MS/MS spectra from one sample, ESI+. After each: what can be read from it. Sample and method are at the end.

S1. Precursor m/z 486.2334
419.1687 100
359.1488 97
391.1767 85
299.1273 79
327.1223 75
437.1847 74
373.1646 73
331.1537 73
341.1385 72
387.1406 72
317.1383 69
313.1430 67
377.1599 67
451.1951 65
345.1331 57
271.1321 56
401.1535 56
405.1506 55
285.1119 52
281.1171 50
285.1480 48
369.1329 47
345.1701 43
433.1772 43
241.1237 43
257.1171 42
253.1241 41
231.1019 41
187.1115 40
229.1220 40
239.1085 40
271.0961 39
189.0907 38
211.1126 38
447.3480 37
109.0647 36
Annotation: Ion C23H36NO10+, likely [M+NH4]+ of C23H32O10; structure open. RT 7.8 min.

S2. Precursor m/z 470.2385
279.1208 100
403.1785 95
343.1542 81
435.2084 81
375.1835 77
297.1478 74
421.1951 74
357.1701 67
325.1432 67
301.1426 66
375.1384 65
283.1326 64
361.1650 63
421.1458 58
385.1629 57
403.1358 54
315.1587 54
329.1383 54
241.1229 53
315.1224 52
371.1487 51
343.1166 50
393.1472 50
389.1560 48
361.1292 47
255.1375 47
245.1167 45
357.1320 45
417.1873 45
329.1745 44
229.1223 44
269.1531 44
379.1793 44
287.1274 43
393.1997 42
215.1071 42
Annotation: The ion is C23H36NO9+. RT 7.8 min.

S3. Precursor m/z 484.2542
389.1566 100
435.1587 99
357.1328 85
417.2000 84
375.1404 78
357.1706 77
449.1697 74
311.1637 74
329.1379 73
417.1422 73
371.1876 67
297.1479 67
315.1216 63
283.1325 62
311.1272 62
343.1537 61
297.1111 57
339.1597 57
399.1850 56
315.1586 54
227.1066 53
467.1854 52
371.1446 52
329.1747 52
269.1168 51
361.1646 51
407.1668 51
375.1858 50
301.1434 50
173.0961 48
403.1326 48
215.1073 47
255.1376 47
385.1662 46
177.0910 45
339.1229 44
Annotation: Best ion formula, uncertain: C24H38NO9+. A better scan would help confirm this. Some main peaks are unassigned, so the spectrum may be mixed. RT 7.8 min.

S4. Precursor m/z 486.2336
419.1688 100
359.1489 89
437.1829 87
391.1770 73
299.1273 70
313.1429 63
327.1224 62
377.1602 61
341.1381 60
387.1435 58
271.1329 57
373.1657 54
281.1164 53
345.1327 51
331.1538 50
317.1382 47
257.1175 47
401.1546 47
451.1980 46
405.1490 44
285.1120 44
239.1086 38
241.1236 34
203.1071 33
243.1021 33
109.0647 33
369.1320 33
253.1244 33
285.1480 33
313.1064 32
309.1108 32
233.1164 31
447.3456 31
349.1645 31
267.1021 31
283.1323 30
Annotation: Ion C23H36NO10+, likely [M+NH4]+ of C23H32O10; structure open. RT 7.9 min.

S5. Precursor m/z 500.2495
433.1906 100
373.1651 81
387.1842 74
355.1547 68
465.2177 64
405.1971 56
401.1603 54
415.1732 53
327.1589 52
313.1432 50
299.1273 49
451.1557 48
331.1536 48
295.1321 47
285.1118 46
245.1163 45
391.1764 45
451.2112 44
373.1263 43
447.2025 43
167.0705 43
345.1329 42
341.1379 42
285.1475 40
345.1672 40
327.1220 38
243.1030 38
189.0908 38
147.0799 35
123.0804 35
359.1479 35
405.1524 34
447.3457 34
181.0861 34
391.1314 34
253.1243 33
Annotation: Best ion formula, uncertain: C24H38NO10+. A better scan would help confirm this. RT 7.9 min.

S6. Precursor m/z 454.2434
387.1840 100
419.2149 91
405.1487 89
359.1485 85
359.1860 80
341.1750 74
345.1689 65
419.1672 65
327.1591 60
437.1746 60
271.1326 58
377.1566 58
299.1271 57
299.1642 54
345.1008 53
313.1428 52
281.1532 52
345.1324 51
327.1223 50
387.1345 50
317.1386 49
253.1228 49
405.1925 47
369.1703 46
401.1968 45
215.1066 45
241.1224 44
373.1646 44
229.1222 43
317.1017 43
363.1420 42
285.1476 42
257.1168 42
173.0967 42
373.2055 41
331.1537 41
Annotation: Ion C23H36NO8+, likely [M+NH4]+ of C23H32O8; structure open. Some main peaks are unassigned, so the spectrum may be mixed. RT 7.9 min.

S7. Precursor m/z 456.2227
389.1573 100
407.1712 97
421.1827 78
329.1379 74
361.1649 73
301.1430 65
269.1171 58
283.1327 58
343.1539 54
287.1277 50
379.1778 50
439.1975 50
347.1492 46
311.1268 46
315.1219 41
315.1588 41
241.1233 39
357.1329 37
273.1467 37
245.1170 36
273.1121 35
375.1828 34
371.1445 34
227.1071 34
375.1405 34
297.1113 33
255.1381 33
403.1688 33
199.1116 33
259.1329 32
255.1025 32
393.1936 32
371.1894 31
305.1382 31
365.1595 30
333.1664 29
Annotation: Ion C22H34NO9+, likely [M+NH4]+ of C22H30O9; structure open. RT 7.9 min.

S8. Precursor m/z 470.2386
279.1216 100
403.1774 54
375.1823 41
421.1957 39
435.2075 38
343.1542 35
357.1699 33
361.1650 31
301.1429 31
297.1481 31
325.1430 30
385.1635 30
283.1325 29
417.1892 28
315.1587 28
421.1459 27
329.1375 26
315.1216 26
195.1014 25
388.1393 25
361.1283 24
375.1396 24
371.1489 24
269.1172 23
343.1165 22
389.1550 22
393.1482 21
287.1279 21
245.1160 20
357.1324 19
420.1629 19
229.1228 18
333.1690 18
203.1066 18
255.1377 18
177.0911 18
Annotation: Ion C23H36NO9+, likely [M+NH4]+ of C23H32O9; structure open. RT 7.9 min.

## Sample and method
Source given for the study: environmental samples
Acquired on: Q Exactive
Extract: solid phase extraction (PPL), methanol
Method: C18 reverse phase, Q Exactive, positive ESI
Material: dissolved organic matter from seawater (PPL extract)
Project: Lab ETNP 2017 and 2018
Accession: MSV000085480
